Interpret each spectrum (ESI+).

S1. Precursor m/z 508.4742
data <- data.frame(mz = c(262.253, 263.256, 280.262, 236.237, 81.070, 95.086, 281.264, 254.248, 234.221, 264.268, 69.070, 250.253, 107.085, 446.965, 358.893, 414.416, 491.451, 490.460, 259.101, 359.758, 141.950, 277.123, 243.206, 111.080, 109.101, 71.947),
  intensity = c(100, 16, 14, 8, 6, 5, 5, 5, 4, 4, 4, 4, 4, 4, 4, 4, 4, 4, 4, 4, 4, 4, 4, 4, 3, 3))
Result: Tentatively the lipid Cer 32:2;O2 (C32H61NO3, [M+H]+). Observed at 6.1 min.
Annotated peaks: 69.070: C5H9+; 81.070: C6H9+; 95.086: C7H11+; 107.085: C8H11+; 234.221: C16H28N+; 236.237: C16H30N+; 250.253: C17H32N+; 254.248: C16H32NO+; 262.253: C18H32N+; 264.268: C18H34N+

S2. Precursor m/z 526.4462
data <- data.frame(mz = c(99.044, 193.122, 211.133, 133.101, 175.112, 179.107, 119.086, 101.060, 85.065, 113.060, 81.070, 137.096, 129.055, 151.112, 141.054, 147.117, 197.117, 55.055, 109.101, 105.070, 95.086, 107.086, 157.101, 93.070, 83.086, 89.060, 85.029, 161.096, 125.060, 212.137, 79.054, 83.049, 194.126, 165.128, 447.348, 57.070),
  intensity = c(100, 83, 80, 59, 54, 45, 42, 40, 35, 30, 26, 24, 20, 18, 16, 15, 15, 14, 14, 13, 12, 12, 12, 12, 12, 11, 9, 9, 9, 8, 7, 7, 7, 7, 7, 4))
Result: Ranked ion formulas (unconfirmed): C31H60NO5+ (100% of fragment height). Under C31H60NO5+: main product ions: 211.133 C12H19O3+, 197.117 C11H17O3+, 193.122 C12H17O2+, 179.107 C11H15O2+, 175.112 C12H15O+, 165.128 C11H17O+, 161.096 C11H13O+, 157.101 C12H13+, 151.112 C10H15O+, 147.117 C11H15+, 141.054 C7H9O3+, 137.096 C9H13O+, 133.101 C10H13+, 129.055 C6H9O3+, 125.060 C7H9O2+, 119.086 C9H11+, 113.060 C6H9O2+, 109.101 C8H13+, 107.086 C8H11+, 105.070 C8H9+, 101.060 C5H9O2+, 99.044 C5H7O2+, 95.086 C7H11+, 93.070 C7H9+, 85.065 C5H9O+, 85.029 C4H5O2+, 83.086 C6H11+, 83.049 C5H7O+, 81.070 C6H9+, 79.054 C6H7+, 57.070 C4H9+, 55.055 C4H7+. Observed at 6.1 min.

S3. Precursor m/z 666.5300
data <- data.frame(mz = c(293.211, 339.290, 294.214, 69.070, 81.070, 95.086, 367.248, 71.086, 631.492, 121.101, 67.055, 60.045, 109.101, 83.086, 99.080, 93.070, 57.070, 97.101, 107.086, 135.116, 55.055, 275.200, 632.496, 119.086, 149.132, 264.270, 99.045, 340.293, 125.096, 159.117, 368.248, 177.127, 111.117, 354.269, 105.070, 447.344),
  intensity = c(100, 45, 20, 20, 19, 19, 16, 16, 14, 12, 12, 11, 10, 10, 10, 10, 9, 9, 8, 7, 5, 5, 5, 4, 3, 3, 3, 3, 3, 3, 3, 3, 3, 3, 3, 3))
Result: Tentative composition C39H72NO7+. Observed at 6.0 min.
Annotated peaks: 55.055: C4H7+; 57.070: C4H9+; 67.055: C5H7+; 69.070: C5H9+; 71.086: C5H11+; 81.070: C6H9+; 83.086: C6H11+; 93.070: C7H9+; 95.086: C7H11+; 97.101: C7H13+; 99.080: C6H11O+; 107.086: C8H11+; 109.101: C8H13+; 121.101: C9H13+; 135.116: C10H15+; 275.200: C18H27O2+; 293.211: C18H29O3+; 339.290: C21H39O3+; 367.248: C21H35O5+; 631.492: C39H67O6+ (H2O + NH3 lost)

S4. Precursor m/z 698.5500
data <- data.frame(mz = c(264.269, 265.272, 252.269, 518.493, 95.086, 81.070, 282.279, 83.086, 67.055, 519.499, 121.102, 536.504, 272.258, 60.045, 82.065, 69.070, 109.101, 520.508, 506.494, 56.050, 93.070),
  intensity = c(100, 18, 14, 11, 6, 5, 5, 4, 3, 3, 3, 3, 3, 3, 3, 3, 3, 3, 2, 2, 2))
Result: Fragments with one fitting formula: 95.086 C7H11+, 81.070 C6H9+. Ranked ion formulas (unconfirmed): C40H77NO6P+ (91% of fragment height). Observed at 6.0 min.

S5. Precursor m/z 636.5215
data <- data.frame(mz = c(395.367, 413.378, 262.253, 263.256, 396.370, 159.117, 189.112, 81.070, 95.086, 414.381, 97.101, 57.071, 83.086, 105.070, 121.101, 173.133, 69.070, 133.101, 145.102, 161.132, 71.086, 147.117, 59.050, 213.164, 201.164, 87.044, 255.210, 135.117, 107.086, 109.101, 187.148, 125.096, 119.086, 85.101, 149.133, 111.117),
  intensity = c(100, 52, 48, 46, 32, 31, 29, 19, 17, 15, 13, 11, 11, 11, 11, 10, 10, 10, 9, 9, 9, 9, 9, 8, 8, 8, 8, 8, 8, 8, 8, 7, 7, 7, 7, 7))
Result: Tentative composition C38H70NO6+. Observed at 6.0 min.
Annotated peaks: 57.071: C4H9+; 59.050: C3H7O+; 69.070: C5H9+; 71.086: C5H11+; 81.070: C6H9+; 83.086: C6H11+; 85.101: C6H13+; 87.044: C4H7O2+; 95.086: C7H11+; 97.101: C7H13+; 105.070: C8H9+; 107.086: C8H11+; 109.101: C8H13+; 111.117: C8H15+; 119.086: C9H11+; 121.101: C9H13+; 125.096: C8H13O+; 133.101: C10H13+; 135.117: C10H15+; 145.102: C11H13+; 147.117: C11H15+; 149.133: C11H17+; 159.117: C12H15+; 161.132: C12H17+; 173.133: C13H17+; 187.148: C14H19+; 189.112: C9H17O4+; 201.164: C15H21+; 213.164: C16H21+; 255.210: C19H27+; 262.253: C18H32N+; 413.378: C29H49O+

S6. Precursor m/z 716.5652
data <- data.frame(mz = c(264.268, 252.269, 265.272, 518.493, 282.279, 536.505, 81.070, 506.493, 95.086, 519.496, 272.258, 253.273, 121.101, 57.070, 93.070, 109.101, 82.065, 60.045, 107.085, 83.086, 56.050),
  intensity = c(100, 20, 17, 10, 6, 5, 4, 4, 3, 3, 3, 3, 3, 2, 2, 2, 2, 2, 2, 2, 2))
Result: Likely the lipid HexCer 34:1;O3 (C40H77NO9, [M+H]+). Observed at 6.0 min.
Annotated peaks: 252.269: C17H34N+; 264.268: C18H34N+; 282.279: C18H36NO+; 518.493: C34H64NO2+; 536.505: C34H66NO3+

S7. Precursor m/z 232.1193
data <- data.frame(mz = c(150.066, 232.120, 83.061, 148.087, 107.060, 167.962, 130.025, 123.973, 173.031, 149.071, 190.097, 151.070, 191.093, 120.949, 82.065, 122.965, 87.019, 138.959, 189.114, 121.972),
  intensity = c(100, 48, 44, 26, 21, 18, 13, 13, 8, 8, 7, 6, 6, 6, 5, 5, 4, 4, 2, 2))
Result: Ion C11H14N5O+, likely [M+H]+ of C11H13N5O; structure open. Observed at 6.0 min.
Annotated peaks: 82.065: C5H8N+; 83.061: C4H7N2+; 107.060: C6H7N2+; 148.087: C8H10N3+ (C3H4N2O lost); 149.071: C8H9N2O+ (C3H5N3 lost); 150.066: C7H8N3O+ (C4H6N2 lost); 190.097: C10H12N3O+ (CH2N2 lost); 191.093: C9H11N4O+ (C2H3N lost); 232.120: C11H14N5O+ (precursor)

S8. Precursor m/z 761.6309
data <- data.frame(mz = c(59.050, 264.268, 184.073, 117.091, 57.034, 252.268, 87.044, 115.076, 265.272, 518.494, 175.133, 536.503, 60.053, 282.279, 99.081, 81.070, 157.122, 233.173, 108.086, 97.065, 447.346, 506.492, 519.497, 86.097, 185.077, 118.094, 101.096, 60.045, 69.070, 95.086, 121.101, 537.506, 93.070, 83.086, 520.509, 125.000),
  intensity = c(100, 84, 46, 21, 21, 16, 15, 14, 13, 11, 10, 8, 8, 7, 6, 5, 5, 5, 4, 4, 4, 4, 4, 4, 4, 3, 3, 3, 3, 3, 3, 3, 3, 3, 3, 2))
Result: Fragments with one fitting formula: 87.044 C4H7O2+, 81.070 C6H9+, 59.050 C3H7O+, 57.034 C3H5O+. Observed at 6.1 min.

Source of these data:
Organism or sample type: Homo sapiens
MS platform: Q Exactive
Sample: time: day 6; method: C18 reverse phase, positive ESI, Q Exactive; material: feces; extract: ethanol-water (9:1)
